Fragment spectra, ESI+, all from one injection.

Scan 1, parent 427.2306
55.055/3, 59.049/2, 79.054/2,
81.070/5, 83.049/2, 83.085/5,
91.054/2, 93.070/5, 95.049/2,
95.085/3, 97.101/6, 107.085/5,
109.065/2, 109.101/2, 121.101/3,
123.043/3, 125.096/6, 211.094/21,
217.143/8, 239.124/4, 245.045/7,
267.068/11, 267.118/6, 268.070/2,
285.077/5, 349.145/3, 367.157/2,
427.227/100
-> Fragments with one fitting formula: 121.101 C9H13+, 109.065 C7H9O+, 107.085 C8H11+, 97.101 C7H13+, 95.085 C7H11+, 93.070 C7H9+, 91.054 C7H7+, 83.085 C6H11+, 83.049 C5H7O+, 81.070 C6H9+, 79.054 C6H7+, 59.049 C3H7O+, 55.055 C4H7+. Formula: undetermined. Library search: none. RT = 4.4 min

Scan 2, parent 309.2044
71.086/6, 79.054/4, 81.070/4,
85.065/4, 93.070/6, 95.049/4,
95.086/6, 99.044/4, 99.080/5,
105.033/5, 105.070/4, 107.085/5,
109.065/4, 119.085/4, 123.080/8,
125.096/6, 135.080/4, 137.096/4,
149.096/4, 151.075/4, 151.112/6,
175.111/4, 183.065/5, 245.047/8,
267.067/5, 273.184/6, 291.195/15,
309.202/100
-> Losses from the precursor: H2O to 291.195, 2 H2O to 273.184. Fragments with one fitting formula: 151.112 C10H15O+, 149.096 C10H13O+, 125.096 C8H13O+, 123.080 C8H11O+, 119.085 C9H11+, 109.065 C7H9O+, 107.085 C8H11+, 105.070 C8H9+, 99.080 C6H11O+, 99.044 C5H7O2+, 95.086 C7H11+, 93.070 C7H9+, 85.065 C5H9O+, 81.070 C6H9+, 79.054 C6H7+, 71.086 C5H11+. Formula: undetermined. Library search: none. RT = 4.4 min

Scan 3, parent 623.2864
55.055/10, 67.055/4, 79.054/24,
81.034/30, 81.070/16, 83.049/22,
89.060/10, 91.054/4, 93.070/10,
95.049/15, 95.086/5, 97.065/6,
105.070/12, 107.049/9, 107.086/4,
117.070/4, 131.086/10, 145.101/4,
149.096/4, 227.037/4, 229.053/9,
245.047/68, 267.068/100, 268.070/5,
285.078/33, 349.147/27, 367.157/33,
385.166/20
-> Fragments with one fitting formula: 131.086 C10H11+, 107.049 C7H7O+, 105.070 C8H9+, 97.065 C6H9O+, 95.086 C7H11+, 95.049 C6H7O+, 93.070 C7H9+, 89.060 C4H9O2+, 83.049 C5H7O+, 81.070 C6H9+, 81.034 C5H5O+, 79.054 C6H7+, 55.055 C4H7+. Formula: undetermined. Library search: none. RT = 4.4 min

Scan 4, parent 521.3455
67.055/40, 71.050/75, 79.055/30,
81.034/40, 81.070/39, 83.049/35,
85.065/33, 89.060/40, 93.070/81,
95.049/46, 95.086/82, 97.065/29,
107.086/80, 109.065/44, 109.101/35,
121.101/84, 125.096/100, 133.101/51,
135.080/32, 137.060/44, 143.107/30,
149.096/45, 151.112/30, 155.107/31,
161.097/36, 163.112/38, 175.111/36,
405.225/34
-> Fragments with one fitting formula: 163.112 C11H15O+, 155.107 C9H15O2+, 151.112 C10H15O+, 149.096 C10H13O+, 143.107 C8H15O2+, 133.101 C10H13+, 125.096 C8H13O+, 121.101 C9H13+, 109.101 C8H13+, 109.065 C7H9O+, 107.086 C8H11+, 97.065 C6H9O+, 95.086 C7H11+, 95.049 C6H7O+, 93.070 C7H9+, 89.060 C4H9O2+, 85.065 C5H9O+, 83.049 C5H7O+, 81.070 C6H9+, 81.034 C5H5O+, 79.055 C6H7+, 71.050 C4H7O+, 67.055 C5H7+. Commonly read as 89.060 (polyethylene glycol unit), though other structures fit. Formula: undetermined. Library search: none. RT = 4.4 min

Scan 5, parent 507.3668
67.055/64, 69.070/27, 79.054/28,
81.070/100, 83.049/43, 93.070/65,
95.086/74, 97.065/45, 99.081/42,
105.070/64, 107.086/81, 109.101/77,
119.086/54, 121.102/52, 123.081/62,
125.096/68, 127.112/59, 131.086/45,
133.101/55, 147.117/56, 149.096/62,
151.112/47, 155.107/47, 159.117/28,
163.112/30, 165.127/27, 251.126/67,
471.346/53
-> C30H51O6+; most likely C30H50O6 as [M+H]+. No structure assigned. This scan alone may not settle the call. Estimated probability 0.71. RT = 4.4 min.
Peak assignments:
- 67.055: C5H7+
- 69.070: C5H9+
- 79.054: C6H7+
- 81.070: C6H9+
- 83.049: C5H7O+
- 93.070: C7H9+
- 95.086: C7H11+
- 97.065: C6H9O+
- 99.081: C6H11O+
- 105.070: C8H9+
- 107.086: C8H11+
- 109.101: C8H13+
- 119.086: C9H11+
- 121.102: C9H13+
- 123.081: C8H11O+
- 125.096: C8H13O+
- 127.112: C8H15O+
- 131.086: C10H11+
- 133.101: C10H13+
- 147.117: C11H15+
- 149.096: C10H13O+
- 151.112: C10H15O+
- 155.107: C9H15O2+
- 159.117: C12H15+
- 163.112: C11H15O+
- 165.127: C11H17O+
- 471.346: C30H47O4+ loss of 2 H2O

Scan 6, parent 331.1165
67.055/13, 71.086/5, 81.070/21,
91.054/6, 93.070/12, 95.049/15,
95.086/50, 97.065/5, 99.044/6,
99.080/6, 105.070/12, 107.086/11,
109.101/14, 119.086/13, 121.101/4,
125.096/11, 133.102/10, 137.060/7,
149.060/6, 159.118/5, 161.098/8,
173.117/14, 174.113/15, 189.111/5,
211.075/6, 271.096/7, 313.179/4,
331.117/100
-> Ion formula probably C18H19O6+. This scan alone may not settle the call. Estimated probability 0.70. RT = 4.4 min.
Peak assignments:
- 67.055: C5H7+
- 71.086: C5H11+
- 81.070: C6H9+
- 91.054: C7H7+
- 93.070: C7H9+
- 95.049: C6H7O+
- 95.086: C7H11+
- 97.065: C6H9O+
- 99.044: C5H7O2+
- 99.080: C6H11O+
- 105.070: C8H9+
- 107.086: C8H11+
- 109.101: C8H13+
- 119.086: C9H11+
- 121.101: C9H13+
- 125.096: C8H13O+
- 133.102: C10H13+
- 137.060: C8H9O2+
- 149.060: C9H9O2+
- 159.118: C12H15+
- 211.075: C14H11O2+
- 271.096: C16H15O4+ loss of C2H4O2
- 331.117: C18H19O6+ (precursor)

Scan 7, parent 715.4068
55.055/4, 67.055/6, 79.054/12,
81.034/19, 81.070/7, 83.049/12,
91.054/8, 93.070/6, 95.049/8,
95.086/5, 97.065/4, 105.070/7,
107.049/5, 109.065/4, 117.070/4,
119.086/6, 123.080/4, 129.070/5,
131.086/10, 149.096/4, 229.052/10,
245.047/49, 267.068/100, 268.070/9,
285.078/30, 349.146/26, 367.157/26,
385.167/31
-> Fragments with one fitting formula: 131.086 C10H11+, 129.070 C10H9+, 119.086 C9H11+, 105.070 C8H9+, 95.086 C7H11+, 95.049 C6H7O+, 93.070 C7H9+, 91.054 C7H7+, 83.049 C5H7O+, 81.070 C6H9+, 81.034 C5H5O+, 79.054 C6H7+, 67.055 C5H7+. Formula: undetermined. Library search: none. RT = 4.4 min

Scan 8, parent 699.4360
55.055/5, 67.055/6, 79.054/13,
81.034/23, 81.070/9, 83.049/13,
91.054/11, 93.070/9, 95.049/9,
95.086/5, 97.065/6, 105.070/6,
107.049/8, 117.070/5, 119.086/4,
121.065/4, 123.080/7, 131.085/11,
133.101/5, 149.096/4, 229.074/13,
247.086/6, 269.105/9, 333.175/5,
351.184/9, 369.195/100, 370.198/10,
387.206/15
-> Fragments with one fitting formula: 131.085 C10H11+, 123.080 C8H11O+, 107.049 C7H7O+, 105.070 C8H9+, 97.065 C6H9O+, 95.049 C6H7O+, 93.070 C7H9+, 91.054 C7H7+, 83.049 C5H7O+, 81.070 C6H9+, 81.034 C5H5O+, 79.054 C6H7+, 67.055 C5H7+. Candidate ion formulas, none certain: C43H59N2O6+, score 0.13. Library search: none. RT = 4.4 min

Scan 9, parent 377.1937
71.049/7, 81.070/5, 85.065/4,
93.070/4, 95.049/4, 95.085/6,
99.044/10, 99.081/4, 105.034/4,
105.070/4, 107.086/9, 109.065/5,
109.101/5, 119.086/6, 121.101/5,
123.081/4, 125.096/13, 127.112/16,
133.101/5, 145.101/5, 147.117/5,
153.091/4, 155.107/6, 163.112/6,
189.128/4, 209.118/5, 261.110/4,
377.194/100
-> Ion formula probably C19H30NaO6+. This ion alone may not settle the call. Estimated probability 0.76. RT = 4.4 min.
Peak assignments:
- 71.049: C4H7O+
- 81.070: C6H9+
- 85.065: C5H9O+
- 93.070: C7H9+
- 95.049: C6H7O+
- 95.085: C7H11+
- 99.044: C5H7O2+
- 99.081: C6H11O+
- 105.034: C7H5O+
- 105.070: C8H9+
- 107.086: C8H11+
- 109.065: C7H9O+
- 109.101: C8H13+
- 119.086: C9H11+
- 121.101: C9H13+
- 123.081: C8H11O+
- 125.096: C8H13O+
- 127.112: C8H15O+
- 133.101: C10H13+
- 145.101: C11H13+
- 147.117: C11H15+
- 153.091: C9H13O2+
- 155.107: C9H15O2+
- 163.112: C11H15O+
- 189.128: C13H17O+
- 209.118: C12H17O3+
- 261.110: C13H18NaO4+
- 377.194: C19H30NaO6+ (precursor)

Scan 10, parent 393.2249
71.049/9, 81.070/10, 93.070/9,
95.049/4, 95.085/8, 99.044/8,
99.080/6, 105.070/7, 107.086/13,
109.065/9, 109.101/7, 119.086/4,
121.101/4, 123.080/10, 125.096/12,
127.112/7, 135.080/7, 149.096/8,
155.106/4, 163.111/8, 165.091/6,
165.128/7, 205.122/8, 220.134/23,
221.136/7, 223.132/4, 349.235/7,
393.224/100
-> Ion formula probably C20H34NaO6+. This ion alone may not settle the call. Estimated probability 0.66. RT = 4.4 min.
Peak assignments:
- 71.049: C4H7O+
- 81.070: C6H9+
- 93.070: C7H9+
- 95.049: C6H7O+
- 95.085: C7H11+
- 99.044: C5H7O2+
- 99.080: C6H11O+
- 105.070: C8H9+
- 107.086: C8H11+
- 109.065: C7H9O+
- 109.101: C8H13+
- 119.086: C9H11+
- 121.101: C9H13+
- 123.080: C8H11O+
- 125.096: C8H13O+
- 127.112: C8H15O+
- 135.080: C9H11O+
- 149.096: C10H13O+
- 155.106: C9H15O2+
- 163.111: C11H15O+
- 165.091: C10H13O2+
- 165.128: C11H17O+
- 205.122: C13H17O2+
- 223.132: C13H19O3+
- 349.235: C19H34NaO4+ loss of CO2
- 393.224: C20H34NaO6+ (precursor)

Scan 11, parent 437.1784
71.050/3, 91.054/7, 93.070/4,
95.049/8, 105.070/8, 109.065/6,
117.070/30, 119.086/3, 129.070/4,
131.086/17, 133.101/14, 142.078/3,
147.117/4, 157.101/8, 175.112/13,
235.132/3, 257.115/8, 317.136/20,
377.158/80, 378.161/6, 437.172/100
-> Losses from the precursor: C2H4O2 to 377.158, C6H12O6 to 257.115. Fragments with one fitting formula: 157.101 C12H13+, 147.117 C11H15+, 133.101 C10H13+, 131.086 C10H11+, 117.070 C9H9+, 109.065 C7H9O+, 105.070 C8H9+, 95.049 C6H7O+, 91.054 C7H7+. Candidate ion formulas, none certain: C20H30NaO9+, score 0.18. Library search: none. RT = 4.4 min

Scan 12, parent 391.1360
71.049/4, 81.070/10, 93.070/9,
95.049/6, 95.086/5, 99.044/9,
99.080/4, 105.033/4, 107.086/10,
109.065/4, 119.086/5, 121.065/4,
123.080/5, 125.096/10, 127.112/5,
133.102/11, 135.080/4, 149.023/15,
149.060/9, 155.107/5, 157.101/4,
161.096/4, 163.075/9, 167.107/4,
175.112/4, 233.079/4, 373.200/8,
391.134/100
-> Fragments with one fitting formula: 157.101 C12H13+, 155.107 C9H15O2+, 135.080 C9H11O+, 133.102 C10H13+, 127.112 C8H15O+, 125.096 C8H13O+, 123.080 C8H11O+, 119.086 C9H11+, 109.065 C7H9O+, 107.086 C8H11+, 99.080 C6H11O+, 99.044 C5H7O2+, 95.086 C7H11+, 95.049 C6H7O+, 93.070 C7H9+, 81.070 C6H9+, 71.049 C4H7O+. Candidate ion formulas, none certain: C18H24NaO8+, score 0.29; C24H23O3S+, score 0.16. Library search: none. RT = 4.4 min

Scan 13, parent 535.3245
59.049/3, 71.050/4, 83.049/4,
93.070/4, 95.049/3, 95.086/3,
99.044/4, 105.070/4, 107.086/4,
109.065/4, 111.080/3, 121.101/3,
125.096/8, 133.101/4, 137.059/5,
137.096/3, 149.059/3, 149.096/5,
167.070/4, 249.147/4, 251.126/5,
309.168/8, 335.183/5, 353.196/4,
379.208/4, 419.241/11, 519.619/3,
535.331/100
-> Fragments with one fitting formula: 149.096 C10H13O+, 137.096 C9H13O+, 133.101 C10H13+, 125.096 C8H13O+, 121.101 C9H13+, 111.080 C7H11O+, 109.065 C7H9O+, 107.086 C8H11+, 105.070 C8H9+, 99.044 C5H7O2+, 95.086 C7H11+, 95.049 C6H7O+, 93.070 C7H9+, 83.049 C5H7O+, 71.050 C4H7O+, 59.049 C3H7O+. Formula: undetermined. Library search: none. RT = 4.4 min

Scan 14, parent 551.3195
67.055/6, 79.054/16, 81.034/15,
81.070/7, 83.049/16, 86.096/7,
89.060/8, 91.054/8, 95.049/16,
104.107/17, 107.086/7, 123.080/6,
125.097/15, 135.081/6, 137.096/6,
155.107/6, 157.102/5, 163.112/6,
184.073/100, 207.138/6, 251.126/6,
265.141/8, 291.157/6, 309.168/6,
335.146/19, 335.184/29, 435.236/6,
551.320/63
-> Fragments with one fitting formula: 163.112 C11H15O+, 157.102 C12H13+, 155.107 C9H15O2+, 137.096 C9H13O+, 135.081 C9H11O+, 125.097 C8H13O+, 107.086 C8H11+, 104.107 C5H14NO+, 95.049 C6H7O+, 91.054 C7H7+, 89.060 C4H9O2+, 86.096 C5H12N+, 83.049 C5H7O+, 81.070 C6H9+, 81.034 C5H5O+, 79.054 C6H7+, 67.055 C5H7+. Commonly read as 104.107 (choline), though other structures fit. Formula: undetermined. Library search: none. RT = 4.4 min

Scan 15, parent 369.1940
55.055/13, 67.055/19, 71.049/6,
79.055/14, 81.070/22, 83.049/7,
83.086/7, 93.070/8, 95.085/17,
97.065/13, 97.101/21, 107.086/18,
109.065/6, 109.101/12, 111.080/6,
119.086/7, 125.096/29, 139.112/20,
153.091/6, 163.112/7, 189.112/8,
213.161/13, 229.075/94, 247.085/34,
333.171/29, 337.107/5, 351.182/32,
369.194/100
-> Fragments with one fitting formula: 163.112 C11H15O+, 153.091 C9H13O2+, 139.112 C9H15O+, 125.096 C8H13O+, 119.086 C9H11+, 111.080 C7H11O+, 109.101 C8H13+, 109.065 C7H9O+, 107.086 C8H11+, 97.101 C7H13+, 97.065 C6H9O+, 95.085 C7H11+, 93.070 C7H9+, 83.086 C6H11+, 83.049 C5H7O+, 81.070 C6H9+, 79.055 C6H7+, 71.049 C4H7O+, 67.055 C5H7+, 55.055 C4H7+. Candidate ion formulas, none certain: C19H30ClN2O3+, score 0.11. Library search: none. RT = 4.4 min

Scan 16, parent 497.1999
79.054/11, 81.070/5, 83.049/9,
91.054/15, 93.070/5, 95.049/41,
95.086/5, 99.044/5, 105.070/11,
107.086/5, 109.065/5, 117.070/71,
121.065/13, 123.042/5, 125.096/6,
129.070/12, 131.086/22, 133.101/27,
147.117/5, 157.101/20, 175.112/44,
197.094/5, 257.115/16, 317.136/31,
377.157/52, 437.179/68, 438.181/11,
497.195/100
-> Losses from the precursor: C2H4O2 to 437.179, C6H12O6 to 317.136. Fragments with one fitting formula: 157.101 C12H13+, 147.117 C11H15+, 133.101 C10H13+, 131.086 C10H11+, 129.070 C10H9+, 125.096 C8H13O+, 121.065 C8H9O+, 117.070 C9H9+, 109.065 C7H9O+, 107.086 C8H11+, 105.070 C8H9+, 99.044 C5H7O2+, 95.086 C7H11+, 95.049 C6H7O+, 93.070 C7H9+, 91.054 C7H7+, 83.049 C5H7O+, 81.070 C6H9+, 79.054 C6H7+. Commonly read as 91.054 (benzyl or tropylium), though other structures fit. Candidate ion formulas, none certain: C22H34NaO11+, score 0.20. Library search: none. RT = 4.5 min

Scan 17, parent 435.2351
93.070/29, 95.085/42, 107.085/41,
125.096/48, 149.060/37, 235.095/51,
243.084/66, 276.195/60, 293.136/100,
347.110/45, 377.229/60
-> Ion formula probably C22H36NaO7+. Estimated probability 0.66. RT = 4.5 min.
Peak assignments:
- 93.070: C7H9+
- 95.085: C7H11+
- 107.085: C8H11+
- 125.096: C8H13O+
- 149.060: C9H9O2+
- 235.095: C11H16NaO4+
- 243.084: C9H16NaO6+
- 293.136: C14H22NaO5+
- 377.229: C20H34NaO5+ loss of C2H2O2

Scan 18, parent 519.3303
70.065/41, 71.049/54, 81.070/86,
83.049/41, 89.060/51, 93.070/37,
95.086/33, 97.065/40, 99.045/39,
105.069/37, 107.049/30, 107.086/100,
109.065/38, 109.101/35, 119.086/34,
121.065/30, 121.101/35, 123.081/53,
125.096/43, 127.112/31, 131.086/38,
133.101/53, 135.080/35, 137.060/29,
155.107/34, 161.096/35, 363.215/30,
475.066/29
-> Fragments with one fitting formula: 155.107 C9H15O2+, 137.060 C8H9O2+, 135.080 C9H11O+, 133.101 C10H13+, 131.086 C10H11+, 127.112 C8H15O+, 125.096 C8H13O+, 123.081 C8H11O+, 121.101 C9H13+, 121.065 C8H9O+, 119.086 C9H11+, 109.101 C8H13+, 109.065 C7H9O+, 107.086 C8H11+, 107.049 C7H7O+, 105.069 C8H9+, 99.045 C5H7O2+, 97.065 C6H9O+, 95.086 C7H11+, 93.070 C7H9+, 89.060 C4H9O2+, 83.049 C5H7O+, 81.070 C6H9+, 71.049 C4H7O+, 70.065 C4H8N+. Commonly read as 89.060 (polyethylene glycol unit), 70.065 (proline immonium), though other structures fit. Formula: undetermined. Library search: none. RT = 4.5 min

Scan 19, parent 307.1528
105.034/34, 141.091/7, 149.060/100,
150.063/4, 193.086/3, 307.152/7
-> Ion formula probably C17H23O5+. This spectrum alone may not be enough to confirm it. Estimated probability 0.70. RT = 4.5 min.
Peak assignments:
- 105.034: C7H5O+
- 141.091: C8H13O2+
- 149.060: C9H9O2+
- 307.152: C17H23O5+ (precursor)

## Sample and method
Acquired on: Q Exactive
Run type: blank
Method: C18 RP-UHPLC Q Exactive positive
Title: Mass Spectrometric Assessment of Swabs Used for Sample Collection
Tags: Swab, metabolomics, GNPS, feces
